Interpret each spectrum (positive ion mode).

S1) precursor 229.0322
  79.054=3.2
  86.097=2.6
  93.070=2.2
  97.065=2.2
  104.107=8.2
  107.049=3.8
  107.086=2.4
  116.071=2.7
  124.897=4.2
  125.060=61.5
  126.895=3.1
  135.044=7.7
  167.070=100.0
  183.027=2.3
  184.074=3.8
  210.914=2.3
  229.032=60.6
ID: Tentative composition C7H10NaO7+. Another ion of the same compound would help confirm this. RT = 0.7 min

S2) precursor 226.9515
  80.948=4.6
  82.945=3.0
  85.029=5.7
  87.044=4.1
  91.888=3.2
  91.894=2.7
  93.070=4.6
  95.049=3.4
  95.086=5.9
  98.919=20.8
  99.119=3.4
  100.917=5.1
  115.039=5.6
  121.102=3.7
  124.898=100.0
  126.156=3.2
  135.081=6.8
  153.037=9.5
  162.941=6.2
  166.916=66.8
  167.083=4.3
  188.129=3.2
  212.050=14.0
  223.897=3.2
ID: Likely inorganic or metal-containing ion. (p = 0.80). RT = 0.6 min

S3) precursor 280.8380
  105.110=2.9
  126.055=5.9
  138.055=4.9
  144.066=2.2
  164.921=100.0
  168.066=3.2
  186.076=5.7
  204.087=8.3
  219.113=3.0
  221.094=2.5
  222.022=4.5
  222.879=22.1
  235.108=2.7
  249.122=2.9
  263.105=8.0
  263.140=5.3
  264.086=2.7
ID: Likely inorganic or metal-containing ion. A better scan would help confirm this. (p = 0.78). RT = 0.7 min

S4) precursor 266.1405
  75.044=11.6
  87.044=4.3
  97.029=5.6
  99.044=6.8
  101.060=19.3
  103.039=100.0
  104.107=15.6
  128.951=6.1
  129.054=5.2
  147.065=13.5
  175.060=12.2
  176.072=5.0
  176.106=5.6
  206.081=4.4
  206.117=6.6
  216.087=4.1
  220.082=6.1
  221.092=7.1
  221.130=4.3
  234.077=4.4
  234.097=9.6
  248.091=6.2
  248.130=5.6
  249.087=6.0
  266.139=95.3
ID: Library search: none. No confident formula. Small ions: 147.065 C6H11O4+, 104.107 C5H14NO+, 103.039 C4H7O3+, 101.060 C5H9O2+, 99.044 C5H7O2+, 97.029 C5H5O2+, 75.044 C3H7O2+. Commonly read as 104.107 (choline), though other structures fit. RT = 0.8 min

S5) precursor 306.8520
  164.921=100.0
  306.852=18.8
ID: Likely inorganic or metal-containing ion. (p = 0.80). RT = 0.7 min

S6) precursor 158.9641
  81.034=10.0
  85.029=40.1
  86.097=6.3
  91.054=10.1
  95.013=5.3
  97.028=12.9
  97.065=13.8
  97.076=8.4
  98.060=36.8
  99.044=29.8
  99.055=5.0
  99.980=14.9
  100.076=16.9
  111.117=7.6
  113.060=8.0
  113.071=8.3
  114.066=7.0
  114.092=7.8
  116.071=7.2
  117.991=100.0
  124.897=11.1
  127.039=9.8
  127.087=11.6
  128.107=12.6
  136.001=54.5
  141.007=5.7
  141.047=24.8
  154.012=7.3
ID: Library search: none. No confident formula. RT = 0.7 min

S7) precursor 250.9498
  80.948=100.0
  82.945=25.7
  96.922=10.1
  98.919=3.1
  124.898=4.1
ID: Likely inorganic or metal-containing ion. (p = 0.80). RT = 0.6 min

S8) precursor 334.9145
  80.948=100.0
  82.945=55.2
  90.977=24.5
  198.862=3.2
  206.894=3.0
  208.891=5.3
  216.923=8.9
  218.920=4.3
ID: Likely inorganic or metal-containing ion. (p = 0.80). RT = 0.6 min

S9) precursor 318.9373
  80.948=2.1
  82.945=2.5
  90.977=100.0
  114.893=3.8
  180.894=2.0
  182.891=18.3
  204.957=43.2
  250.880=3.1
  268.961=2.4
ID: Likely inorganic or metal-containing ion. (p = 0.80). RT = 0.6 min

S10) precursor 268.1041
  124.039=2.3
  136.062=100.0 [C5H6N5+ protonated adenine]
  183.065=3.0
  201.076=2.8
  268.102=12.8 [C10H14N5O4+ (precursor)]
ID: [M+H]+ of C10H13N5O4, probably Adenosine, Nc1ncnc2c1ncn2C1OC(CO)C(O)C1O. (p = 0.81). RT = 0.9 min.
Structure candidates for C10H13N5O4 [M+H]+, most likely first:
Adenosine, Nc1ncnc2c1ncn2C1OC(CO)C(O)C1O (81%)
none of these (19%)

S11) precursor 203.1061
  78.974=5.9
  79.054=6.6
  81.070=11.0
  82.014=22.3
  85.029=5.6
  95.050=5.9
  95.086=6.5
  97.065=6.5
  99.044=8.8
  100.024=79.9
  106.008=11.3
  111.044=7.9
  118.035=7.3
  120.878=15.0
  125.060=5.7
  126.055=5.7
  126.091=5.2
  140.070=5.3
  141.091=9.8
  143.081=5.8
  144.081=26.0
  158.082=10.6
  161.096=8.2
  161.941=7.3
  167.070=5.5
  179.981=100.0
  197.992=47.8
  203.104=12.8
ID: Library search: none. No confident formula. Small ions: 144.081 C10H10N+, 141.091 C8H13O2+, 126.091 C7H12NO+, 125.060 C7H9O2+, 111.044 C6H7O2+, 99.044 C5H7O2+, 97.065 C6H9O+, 95.086 C7H11+, 95.050 C6H7O+, 85.029 C4H5O2+, 81.070 C6H9+, 79.054 C6H7+. RT = 0.8 min

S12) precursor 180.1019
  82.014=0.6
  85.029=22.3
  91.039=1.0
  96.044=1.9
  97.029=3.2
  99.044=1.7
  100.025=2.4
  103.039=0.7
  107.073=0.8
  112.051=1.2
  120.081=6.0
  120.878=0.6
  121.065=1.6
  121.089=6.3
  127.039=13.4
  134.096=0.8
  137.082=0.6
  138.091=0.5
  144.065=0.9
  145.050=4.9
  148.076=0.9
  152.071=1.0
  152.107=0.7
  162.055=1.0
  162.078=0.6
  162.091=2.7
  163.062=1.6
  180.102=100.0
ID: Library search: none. No confident formula. Precursor loses H2O to 162.091, C2H4O2 to 120.081. Small ions: 121.065 C8H9O+, 120.081 C8H10N+, 112.051 C4H6N3O+, 99.044 C5H7O2+, 97.029 C5H5O2+, 96.044 C5H6NO+, 85.029 C4H5O2+. Commonly read as 120.081 (phenylalanine immonium), though other structures fit. RT = 0.8 min

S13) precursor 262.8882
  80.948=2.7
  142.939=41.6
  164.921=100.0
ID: Likely inorganic or metal-containing ion. (p = 0.80). RT = 0.7 min

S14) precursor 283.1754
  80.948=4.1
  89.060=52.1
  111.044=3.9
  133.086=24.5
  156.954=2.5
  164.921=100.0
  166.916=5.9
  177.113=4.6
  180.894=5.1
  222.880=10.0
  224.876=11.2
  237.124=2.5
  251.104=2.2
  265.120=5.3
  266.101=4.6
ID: Tentative composition C12H27O7+. RT = 0.7 min

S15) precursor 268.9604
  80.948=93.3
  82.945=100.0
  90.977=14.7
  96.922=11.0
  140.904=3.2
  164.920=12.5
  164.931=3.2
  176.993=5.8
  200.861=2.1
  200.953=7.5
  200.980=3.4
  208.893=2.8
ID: Likely inorganic or metal-containing ion. (p = 0.80). RT = 0.6 min

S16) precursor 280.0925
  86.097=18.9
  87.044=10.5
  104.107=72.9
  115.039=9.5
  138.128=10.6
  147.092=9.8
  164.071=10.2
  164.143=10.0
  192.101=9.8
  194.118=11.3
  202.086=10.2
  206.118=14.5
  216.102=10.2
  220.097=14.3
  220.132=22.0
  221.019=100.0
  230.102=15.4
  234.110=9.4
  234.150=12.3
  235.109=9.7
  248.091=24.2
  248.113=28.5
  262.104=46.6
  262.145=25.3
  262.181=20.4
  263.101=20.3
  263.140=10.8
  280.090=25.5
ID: [M+Na]+ of C8H20NO6P; best candidate, uncertain: Glycero-3-phosphocholine, C[N+](C)(C)CCOP(=O)([O-])OCC(O)CO. RT = 0.7 min

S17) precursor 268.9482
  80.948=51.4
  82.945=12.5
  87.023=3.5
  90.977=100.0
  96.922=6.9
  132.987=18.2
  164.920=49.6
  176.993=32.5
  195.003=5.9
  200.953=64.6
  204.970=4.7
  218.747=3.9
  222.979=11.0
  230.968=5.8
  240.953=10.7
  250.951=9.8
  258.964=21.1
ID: Likely inorganic or metal-containing ion. (p = 0.80). RT = 0.6 min

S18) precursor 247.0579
  75.044=2.8
  95.049=3.1
  98.984=100.0 [H4O4P+]
  107.049=2.4
  125.060=9.6
  129.055=8.7 [C6H9O3+]
  155.011=2.4
  167.071=5.9
  173.021=42.2 [C3H10O6P+ (C3H6O2 lost)]
  247.056=5.5 [C6H16O8P+ (precursor)]
ID: [M+H]+ of C6H15O8P, probably glycero-3-phospho-(1'-glycerol), O=P(O)(OCC(O)CO)OCC(O)CO. (p = 0.71). RT = 0.8 min.
Structure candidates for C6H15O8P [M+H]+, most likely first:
glycero-3-phospho-(1'-glycerol), O=P(O)(OCC(O)CO)OCC(O)CO (71%)
O=P(O)(OCC(O)CO)OC(CO)CO (4%)
none of these (25%)

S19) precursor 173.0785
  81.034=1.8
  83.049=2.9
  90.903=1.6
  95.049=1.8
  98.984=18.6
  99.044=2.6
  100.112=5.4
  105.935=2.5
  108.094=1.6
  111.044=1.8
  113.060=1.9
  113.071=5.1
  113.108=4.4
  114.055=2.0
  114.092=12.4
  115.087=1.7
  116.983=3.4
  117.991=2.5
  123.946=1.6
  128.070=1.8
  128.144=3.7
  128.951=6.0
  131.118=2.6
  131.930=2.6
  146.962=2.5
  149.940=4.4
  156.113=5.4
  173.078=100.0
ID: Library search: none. No confident formula. Small ions: 128.070 C6H10NO2+, 115.087 C5H11N2O+, 114.055 C5H8NO2+, 113.071 C5H9N2O+, 99.044 C5H7O2+. RT = 0.7 min

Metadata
Source given for the study: Ocean Environmental Samples
Instrument: Q Exactive
Method: Q Exactive
Study: 220420 EcoHABMBARI0421 EnvMetabOrbi
Tags: Ocean
MassIVE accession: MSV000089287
